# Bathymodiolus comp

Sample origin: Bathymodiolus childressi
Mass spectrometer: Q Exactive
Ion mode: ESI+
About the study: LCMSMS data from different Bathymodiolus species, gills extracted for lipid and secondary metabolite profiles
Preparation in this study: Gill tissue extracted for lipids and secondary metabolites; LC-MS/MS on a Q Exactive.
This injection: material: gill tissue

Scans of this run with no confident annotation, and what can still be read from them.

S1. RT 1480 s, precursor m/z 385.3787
324.3259	100 <C21H42NO+ loss of C2H7NO>
59.0499	10 <C3H7O+>
325.3293	9
276.8705	8
59.0611	3
285.1304	3
Result: Ion formula probably C23H49N2O2+.
Structure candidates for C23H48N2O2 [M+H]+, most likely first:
- N,N-dimethyl-3-(octadecanoylamino)propan-1-amine oxide, CCCCCCCCCCCCCCCCCC(=O)NCCC[N+](C)(C)[O-]: 16%
- N,N-dimethyl-1-(octadecanoylamino)propan-1-amine oxide, CCCCCCCCCCCCCCCCCC(=O)NC(CC)[N+](C)(C)[O-]: 4%
- not listed: 80%

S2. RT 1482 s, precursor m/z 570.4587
89.0602	100 <C4H9O2+>
133.0858	64 <C6H13O3+>
104.1071	19
59.0498	14 <C3H7O+>
177.1124	13 <C8H17O4+>
57.0707	11 <C4H9+>
101.0599	10 <C5H9O2+>
87.0445	10 <C4H7O2+>
511.2693	5
71.0861	5 <C5H11+>
Result: Ion formula probably C29H64NO9+.
Structure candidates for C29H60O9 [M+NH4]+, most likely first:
- CCCCCCCCCCCCCOCCOCCOCCOCCOCCOCCOCCOCCO: 13%
- CCCCCCCCCCCCOCC(C)OCCOCCOCCOCCOCCOCCOCCO: 4%
- not listed: 83%

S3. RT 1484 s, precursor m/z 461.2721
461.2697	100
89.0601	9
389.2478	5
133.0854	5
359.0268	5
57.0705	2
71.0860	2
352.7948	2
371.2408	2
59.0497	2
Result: Small ions: 89.0601 C4H9O2+, 71.0860 C5H11+, 59.0497 C3H7O+, 57.0705 C4H9+. Possible markers: 89.0601 (polyethylene glycol unit). No formula scored well. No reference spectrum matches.
